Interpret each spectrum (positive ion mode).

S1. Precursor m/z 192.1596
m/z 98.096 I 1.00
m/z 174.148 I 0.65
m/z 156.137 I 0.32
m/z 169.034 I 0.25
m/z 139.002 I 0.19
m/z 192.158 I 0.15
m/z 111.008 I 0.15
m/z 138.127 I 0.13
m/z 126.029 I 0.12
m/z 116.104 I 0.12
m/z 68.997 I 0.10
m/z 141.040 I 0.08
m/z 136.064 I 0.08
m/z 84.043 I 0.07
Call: Best ion formula, uncertain: C9H22NO3+. The call may need more than this one scan. Confidence 0.76. Retention 0.3 min.
Peaks:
  84.043 C4H6NO+
  98.096 C6H12N+ loss of C3H10O3
  174.148 C9H20NO2+ loss of H2O
  192.158 C9H22NO3+ (precursor)
Chance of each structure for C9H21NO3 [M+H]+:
  Triisopropanolamine, CC(O)CN(CC(C)O)CC(C)O: 0.28
  other: 0.72

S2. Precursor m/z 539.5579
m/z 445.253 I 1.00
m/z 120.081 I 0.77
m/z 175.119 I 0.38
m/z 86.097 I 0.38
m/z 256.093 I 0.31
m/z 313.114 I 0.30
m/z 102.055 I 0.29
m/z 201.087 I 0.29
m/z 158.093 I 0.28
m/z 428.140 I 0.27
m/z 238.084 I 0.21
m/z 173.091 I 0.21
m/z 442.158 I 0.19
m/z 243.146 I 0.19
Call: Low-mass fragments fit 120.081 C8H10N+, 102.055 C4H8NO2+, 86.097 C5H12N+. Retention 3.8 min.

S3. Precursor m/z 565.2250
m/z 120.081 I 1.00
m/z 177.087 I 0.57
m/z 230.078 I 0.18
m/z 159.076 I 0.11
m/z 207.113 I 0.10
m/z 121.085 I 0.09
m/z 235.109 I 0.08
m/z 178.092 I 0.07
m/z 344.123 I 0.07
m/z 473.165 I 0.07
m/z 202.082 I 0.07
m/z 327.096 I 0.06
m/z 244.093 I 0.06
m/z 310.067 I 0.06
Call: Low-mass fragments fit 159.076 C6H11N2O3+, 120.081 C8H10N+. Retention 3.9 min.

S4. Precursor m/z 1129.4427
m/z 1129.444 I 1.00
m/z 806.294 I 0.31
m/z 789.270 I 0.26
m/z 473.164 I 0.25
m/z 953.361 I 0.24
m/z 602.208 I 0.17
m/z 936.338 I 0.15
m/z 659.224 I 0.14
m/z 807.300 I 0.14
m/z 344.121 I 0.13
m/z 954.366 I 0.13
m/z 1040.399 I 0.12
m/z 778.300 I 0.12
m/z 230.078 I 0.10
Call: Not annotated. Retention 3.9 min.

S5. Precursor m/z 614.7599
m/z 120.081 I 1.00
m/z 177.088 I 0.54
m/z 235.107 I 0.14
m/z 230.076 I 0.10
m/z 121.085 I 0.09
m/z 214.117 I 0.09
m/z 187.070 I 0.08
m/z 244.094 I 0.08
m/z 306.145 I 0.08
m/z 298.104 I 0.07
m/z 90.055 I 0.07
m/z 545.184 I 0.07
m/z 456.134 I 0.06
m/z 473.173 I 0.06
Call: Low-mass fragments fit 120.081 C8H10N+, 90.055 C3H8NO2+. Retention 4.0 min.

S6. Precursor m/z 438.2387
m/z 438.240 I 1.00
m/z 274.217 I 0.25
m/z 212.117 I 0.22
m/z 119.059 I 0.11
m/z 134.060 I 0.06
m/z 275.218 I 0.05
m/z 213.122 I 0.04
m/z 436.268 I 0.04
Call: Best ion formula, uncertain: C25H32N3O4+. Confidence 0.59. Retention 4.7 min.
Peaks:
  134.060 C8H8NO+
  212.117 C13H14N3+
  274.217 C18H28NO+
  438.240 C25H32N3O4+ (precursor)

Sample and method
Source: Homo sapiens
MS platform: maXis
Preparation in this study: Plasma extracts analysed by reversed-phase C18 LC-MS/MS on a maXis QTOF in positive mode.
Material: blood plasma
Method: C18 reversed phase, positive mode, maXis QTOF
Study: ONR - Human-Plasma - QTOF
Repository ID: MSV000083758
